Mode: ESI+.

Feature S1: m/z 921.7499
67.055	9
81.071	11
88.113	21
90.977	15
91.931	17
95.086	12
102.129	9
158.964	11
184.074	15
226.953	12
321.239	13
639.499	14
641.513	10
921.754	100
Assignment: Small ions: 102.129 C6H16N+, 95.086 C7H11+, 88.113 C5H14N+, 81.071 C6H9+, 67.055 C5H7+. No confident formula. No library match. Elutes at 897 s.

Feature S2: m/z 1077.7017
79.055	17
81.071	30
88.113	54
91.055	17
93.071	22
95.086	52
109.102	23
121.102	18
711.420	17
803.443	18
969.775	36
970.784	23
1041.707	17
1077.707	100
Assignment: Small ions: 121.102 C9H13+, 109.102 C8H13+, 95.086 C7H11+, 93.071 C7H9+, 91.055 C7H7+, 88.113 C5H14N+, 81.071 C6H9+, 79.055 C6H7+. Commonly read as 91.055 (benzyl or tropylium), though other structures fit. No confident formula. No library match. Elutes at 904 s.

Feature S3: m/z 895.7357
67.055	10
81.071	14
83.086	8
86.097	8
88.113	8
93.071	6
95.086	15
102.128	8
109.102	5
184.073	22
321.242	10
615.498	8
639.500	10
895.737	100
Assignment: Small ions: 109.102 C8H13+, 102.128 C6H16N+, 95.086 C7H11+, 93.071 C7H9+, 88.113 C5H14N+, 86.097 C5H12N+, 83.086 C6H11+, 81.071 C6H9+, 67.055 C5H7+. No confident formula. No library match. Elutes at 896 s.

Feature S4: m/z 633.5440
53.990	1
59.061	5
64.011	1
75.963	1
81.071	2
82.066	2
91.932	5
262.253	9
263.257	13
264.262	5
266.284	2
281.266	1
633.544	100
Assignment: The ion is C38H74NaO5+. Another ion of the same compound would help confirm this. Elutes at 879 s.

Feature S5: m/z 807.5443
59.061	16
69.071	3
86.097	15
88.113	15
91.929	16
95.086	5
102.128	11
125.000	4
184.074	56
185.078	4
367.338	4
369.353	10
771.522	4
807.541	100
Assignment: Small ions: 102.128 C6H16N+, 95.086 C7H11+, 88.113 C5H14N+, 86.097 C5H12N+, 69.071 C5H9+, 59.061 C2H7N2+. No confident formula. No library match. Elutes at 884 s.

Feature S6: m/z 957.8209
67.055	11	C5H7+
69.071	12	C5H9+
81.071	26	C6H9+
83.086	10	C6H11+
88.113	100	C5H14N+
91.932	20
93.071	10	C7H9+
95.086	24	C7H11+
109.102	13	C8H13+
159.117	18	C12H15+
367.337	17	C27H43+
399.364	29	C28H47O+
403.313	10	C28H39N2+
919.732	12
Assignment: Ion formula probably C59H109N2O7+. Another ion of the same compound would help confirm this. Elutes at 894 s.

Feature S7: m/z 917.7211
67.055	7	C5H7+
69.071	5	C5H9+
81.071	12	C6H9+
91.931	4
93.071	5	C7H9+
95.086	10	C7H11+
101.971	4
317.211	6
319.225	28	C18H32NaO3+
320.229	4
635.475	4	C41H63O5+
637.482	27
638.488	5
917.722	100	precursor
Assignment: Ion formula probably C57H98NaO7+. Elutes at 888 s.

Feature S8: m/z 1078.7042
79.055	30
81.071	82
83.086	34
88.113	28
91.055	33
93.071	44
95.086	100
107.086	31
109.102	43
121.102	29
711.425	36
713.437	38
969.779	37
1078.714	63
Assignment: Small ions: 121.102 C9H13+, 109.102 C8H13+, 107.086 C8H11+, 95.086 C7H11+, 93.071 C7H9+, 91.055 C7H7+, 88.113 C5H14N+, 83.086 C6H11+, 81.071 C6H9+, 79.055 C6H7+. Commonly read as 91.055 (benzyl or tropylium), though other structures fit. No confident formula. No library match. Elutes at 893 s.

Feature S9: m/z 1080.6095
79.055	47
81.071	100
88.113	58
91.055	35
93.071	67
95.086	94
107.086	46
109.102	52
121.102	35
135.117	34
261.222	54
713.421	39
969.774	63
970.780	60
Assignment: Small ions: 135.117 C10H15+, 121.102 C9H13+, 109.102 C8H13+, 107.086 C8H11+, 95.086 C7H11+, 93.071 C7H9+, 91.055 C7H7+, 88.113 C5H14N+, 81.071 C6H9+, 79.055 C6H7+. Commonly read as 91.055 (benzyl or tropylium), though other structures fit. No confident formula. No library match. Elutes at 897 s.

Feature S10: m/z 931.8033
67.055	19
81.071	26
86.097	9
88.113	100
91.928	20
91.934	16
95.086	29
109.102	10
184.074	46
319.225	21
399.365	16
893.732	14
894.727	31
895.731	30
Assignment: Small ions: 109.102 C8H13+, 95.086 C7H11+, 88.113 C5H14N+, 86.097 C5H12N+, 81.071 C6H9+, 67.055 C5H7+. No confident formula. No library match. Elutes at 895 s.

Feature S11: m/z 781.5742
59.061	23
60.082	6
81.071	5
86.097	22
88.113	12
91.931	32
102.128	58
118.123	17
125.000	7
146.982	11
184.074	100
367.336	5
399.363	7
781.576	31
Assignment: Small ions: 118.123 C6H16NO+, 102.128 C6H16N+, 88.113 C5H14N+, 86.097 C5H12N+, 81.071 C6H9+, 60.082 C3H10N+, 59.061 C2H7N2+. No confident formula. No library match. Elutes at 884 s.

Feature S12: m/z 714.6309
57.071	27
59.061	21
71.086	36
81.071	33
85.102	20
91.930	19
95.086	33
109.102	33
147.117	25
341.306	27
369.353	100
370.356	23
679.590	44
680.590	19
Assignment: Small ions: 147.117 C11H15+, 109.102 C8H13+, 95.086 C7H11+, 85.102 C6H13+, 81.071 C6H9+, 71.086 C5H11+, 59.061 C2H7N2+, 57.071 C4H9+. No confident formula. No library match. Elutes at 886 s.

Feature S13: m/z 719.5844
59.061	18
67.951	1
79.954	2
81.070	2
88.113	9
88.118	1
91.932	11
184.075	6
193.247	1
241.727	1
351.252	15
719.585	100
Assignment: Small ions: 88.113 C5H14N+, 81.070 C6H9+, 59.061 C2H7N2+. No confident formula. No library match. Elutes at 880 s.

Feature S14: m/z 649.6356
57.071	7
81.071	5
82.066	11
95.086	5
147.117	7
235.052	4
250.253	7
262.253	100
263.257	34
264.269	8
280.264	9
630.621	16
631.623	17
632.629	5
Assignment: Likely the lipid Cer 42:2;O2 (C42H81NO3, [M+H]+). What was isolated is the M+1 isotope of that ion. Elutes at 881 s.

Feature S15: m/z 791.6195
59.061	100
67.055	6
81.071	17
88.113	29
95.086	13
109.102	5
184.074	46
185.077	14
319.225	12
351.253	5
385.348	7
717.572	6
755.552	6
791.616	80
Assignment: Small ions: 109.102 C8H13+, 95.086 C7H11+, 88.113 C5H14N+, 81.071 C6H9+, 67.055 C5H7+, 59.061 C2H7N2+. No confident formula. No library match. Elutes at 890 s.

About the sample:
Source: Homo sapiens
Acquired on: Q-Exactive
Preparation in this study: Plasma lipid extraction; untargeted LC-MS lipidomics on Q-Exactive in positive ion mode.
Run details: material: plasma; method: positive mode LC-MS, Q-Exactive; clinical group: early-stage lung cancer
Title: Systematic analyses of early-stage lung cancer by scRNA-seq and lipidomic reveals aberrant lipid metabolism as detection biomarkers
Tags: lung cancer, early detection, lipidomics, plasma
